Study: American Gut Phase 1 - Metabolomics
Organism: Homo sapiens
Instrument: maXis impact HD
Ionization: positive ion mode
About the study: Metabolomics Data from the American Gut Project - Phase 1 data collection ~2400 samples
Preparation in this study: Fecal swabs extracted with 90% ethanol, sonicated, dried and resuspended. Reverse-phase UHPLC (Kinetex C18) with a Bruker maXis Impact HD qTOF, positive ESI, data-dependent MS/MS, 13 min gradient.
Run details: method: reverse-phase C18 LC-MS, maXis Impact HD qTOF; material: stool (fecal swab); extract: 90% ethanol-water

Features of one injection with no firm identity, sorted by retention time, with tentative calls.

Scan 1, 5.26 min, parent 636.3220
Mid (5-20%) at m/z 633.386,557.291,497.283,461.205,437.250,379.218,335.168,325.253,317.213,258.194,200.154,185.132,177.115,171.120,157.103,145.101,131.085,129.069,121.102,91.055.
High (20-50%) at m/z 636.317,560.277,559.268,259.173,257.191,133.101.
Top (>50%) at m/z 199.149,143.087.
Best ion formula, uncertain: C29H50NO14+. This ion alone may not settle the call. (p = 0.68).
Peak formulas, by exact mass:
- m/z 636.317 C29H50NO14+ (precursor)
- m/z 335.168 C25H21N+•
- m/z 325.253 C23H33O+
- m/z 317.213 C20H29O3+
- m/z 257.191 C18H25O+
- m/z 199.149 C15H19+
- m/z 185.132 C14H17+
- m/z 177.115 C11H15NO+•
- m/z 145.101 C11H13+
- m/z 143.087 C11H11+
- m/z 131.085 C10H11+
- m/z 121.102 C9H13+
- m/z 91.055 C7H7+

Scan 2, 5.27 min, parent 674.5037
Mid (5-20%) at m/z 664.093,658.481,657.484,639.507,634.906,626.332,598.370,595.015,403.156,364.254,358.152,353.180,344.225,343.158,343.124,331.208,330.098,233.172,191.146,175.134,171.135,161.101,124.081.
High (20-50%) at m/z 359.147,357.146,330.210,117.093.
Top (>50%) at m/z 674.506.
Best ion formula, uncertain: C33H72NO12+. This scan alone may not settle the call.

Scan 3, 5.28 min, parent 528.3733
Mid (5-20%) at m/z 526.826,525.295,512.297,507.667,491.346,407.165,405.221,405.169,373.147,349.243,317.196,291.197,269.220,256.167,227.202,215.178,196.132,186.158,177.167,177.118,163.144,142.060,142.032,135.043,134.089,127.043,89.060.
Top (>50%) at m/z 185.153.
Fragments with one fitting formula: 163.144 C7H19N2O2+, 89.060 C4H9O2+.

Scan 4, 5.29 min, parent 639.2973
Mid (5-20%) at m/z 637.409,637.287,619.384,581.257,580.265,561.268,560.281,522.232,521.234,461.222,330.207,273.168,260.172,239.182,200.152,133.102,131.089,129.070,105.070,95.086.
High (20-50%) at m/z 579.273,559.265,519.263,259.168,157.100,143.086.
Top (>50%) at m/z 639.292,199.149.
Fragments with one fitting formula: 143.086 C11H11+, 129.070 C10H9+, 105.070 C8H9+, 95.086 C7H11+.

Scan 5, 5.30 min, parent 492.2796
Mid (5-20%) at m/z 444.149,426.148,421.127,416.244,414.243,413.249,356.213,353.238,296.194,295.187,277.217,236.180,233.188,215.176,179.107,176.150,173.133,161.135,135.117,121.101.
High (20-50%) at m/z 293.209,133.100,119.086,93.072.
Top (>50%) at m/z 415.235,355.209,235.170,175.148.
Best ion formula, uncertain: C23H42NO10+. This scan alone may not settle the call.

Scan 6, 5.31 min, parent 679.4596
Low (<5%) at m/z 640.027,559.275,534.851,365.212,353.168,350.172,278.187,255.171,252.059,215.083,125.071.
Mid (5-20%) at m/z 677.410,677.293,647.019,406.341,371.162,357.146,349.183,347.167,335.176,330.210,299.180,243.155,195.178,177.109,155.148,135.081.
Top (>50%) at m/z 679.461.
Best ion formula, uncertain: C33H68NaO12+. This ion alone may not settle the call.

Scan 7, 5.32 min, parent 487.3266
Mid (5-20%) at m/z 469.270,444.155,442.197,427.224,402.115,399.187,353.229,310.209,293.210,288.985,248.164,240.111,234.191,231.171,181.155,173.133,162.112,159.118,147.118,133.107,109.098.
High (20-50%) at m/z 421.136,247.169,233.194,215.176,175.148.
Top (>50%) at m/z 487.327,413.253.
Best ion formula, uncertain: C26H47O8+.

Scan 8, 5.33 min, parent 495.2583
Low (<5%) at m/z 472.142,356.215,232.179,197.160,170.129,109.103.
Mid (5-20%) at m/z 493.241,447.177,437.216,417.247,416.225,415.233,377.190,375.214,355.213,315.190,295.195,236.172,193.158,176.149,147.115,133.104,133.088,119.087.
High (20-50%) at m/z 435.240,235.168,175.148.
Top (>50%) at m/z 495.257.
Best ion formula, uncertain: C24H40NaO9+. This scan alone may not settle the call.
